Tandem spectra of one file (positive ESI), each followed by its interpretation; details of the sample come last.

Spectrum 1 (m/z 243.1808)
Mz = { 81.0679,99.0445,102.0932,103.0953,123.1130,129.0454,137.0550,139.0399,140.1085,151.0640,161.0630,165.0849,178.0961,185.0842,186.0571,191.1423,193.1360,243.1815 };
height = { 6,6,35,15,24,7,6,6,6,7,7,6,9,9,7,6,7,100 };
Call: No confident match or formula. Elutes at 1.7 min.

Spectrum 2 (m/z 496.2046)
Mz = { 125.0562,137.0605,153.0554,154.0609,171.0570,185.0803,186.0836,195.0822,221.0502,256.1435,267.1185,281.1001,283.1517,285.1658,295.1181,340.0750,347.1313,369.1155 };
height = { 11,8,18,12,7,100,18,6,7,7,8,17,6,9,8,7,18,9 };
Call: C20H34NO13+; most likely C20H30O13 as [M+NH4]+. No structure assigned. A better scan would help confirm this. (p = 0.87). Elutes at 1.7 min.
Peaks: m/z 185.0803 C9H13O4+; m/z 137.0605 C8H9O2+

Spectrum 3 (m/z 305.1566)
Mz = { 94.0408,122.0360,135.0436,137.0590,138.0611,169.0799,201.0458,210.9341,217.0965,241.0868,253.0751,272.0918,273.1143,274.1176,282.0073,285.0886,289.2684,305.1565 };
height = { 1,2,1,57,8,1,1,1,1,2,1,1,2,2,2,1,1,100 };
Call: Tentatively Hexaethylene glycol, OCCOCCOCCOCCOCCOCCO (C12H26O7, [M+Na]+). This ion alone may not settle the call. (p = 0.54). Elutes at 1.7 min.
Peaks: m/z 305.1565 precursor; m/z 137.0590 C8H9O2+ loss of C4H17NaO5
